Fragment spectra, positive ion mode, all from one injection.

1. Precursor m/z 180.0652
62.088:5 70.066:24 84.045:10[C4H6NO+] 84.080:5 108.044:7[C6H6NO+] 138.055:7[C7H8NO2+] 152.070:6[C8H10NO2+] 162.054:10[C9H8NO2+] 180.065:100[C9H10NO3+ (precursor)]
ID: The ion is C9H10NO3+. Retention 0.6 min.

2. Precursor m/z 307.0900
63.959:3 84.081:7[C5H10N+] 181.159:3 184.218:3 247.069:15[C10H12N2NaO4+] 261.088:4 307.090:100[C12H16N2NaO6+ (precursor)]
ID: Tentative composition C12H16N2NaO6+. This scan alone may not settle the call. Retention 0.6 min.

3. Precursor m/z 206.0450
57.952:5 58.932:5 71.048:6 76.076:10 80.050:11 83.103:7 107.049:26[C7H7O+] 108.044:100[C6H6NO+] 122.974:7 150.056:7[C8H8NO2+] 151.855:6 178.050:23[C9H8NO3+] 206.046:15[C10H8NO4+ (precursor)]
ID: Tentative composition C10H8NO4+. Retention 0.6 min.
Structure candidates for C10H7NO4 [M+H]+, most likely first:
41% xanthurenic acid, O=C(O)c1cc(O)c2cccc(O)c2n1
59% other

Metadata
Source: Mus musculus
Mass spectrometer: Q Exactive
Run details: material: feces; method: C18 reverse phase, positive mode, Q Exactive; treatment: vehicle (borate-buffered saline); strain: C57BL/6N; social defeat: SD; latitude and longitude as deposited: 40.10 N, 107.25 W; setting: normal light:dark cycle; time: day 48
Study: ONR Primary - Stool
Tags: GNPS, stool, sleep, metabolomics
